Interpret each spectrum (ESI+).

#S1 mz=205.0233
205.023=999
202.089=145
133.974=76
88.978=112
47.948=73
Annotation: Likely inorganic or metal-containing ion. Confidence 0.65. The spectrum may be mixed. RT 26.2 min. Energy setting: 23.

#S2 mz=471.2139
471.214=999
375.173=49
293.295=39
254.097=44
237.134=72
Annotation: Tentative composition C25H36KO6+. Confidence 0.54. RT 27.0 min. Energy setting: 23.
Annotated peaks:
  237.134 = C10H21O6+
  375.173 = C23H28KO2+
  471.214 = precursor

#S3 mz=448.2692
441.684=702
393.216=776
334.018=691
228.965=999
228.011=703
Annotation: Tentative composition C25H38NO6+. Much of the strong signal is not assigned to this ion. RT 26.1 min. Energy setting: 23.

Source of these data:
Sample origin: Homo sapiens
MS platform: Thermo Orbitrap Exploris 240
Time: 24 hours post infection
Strain: HFF-hTERT fibroblasts
Material: cultured fibroblast cells
Treatment: mock infection
This injection: sample source: Primary human fibroblast cells (HFF); infection status: Uninfected
Title: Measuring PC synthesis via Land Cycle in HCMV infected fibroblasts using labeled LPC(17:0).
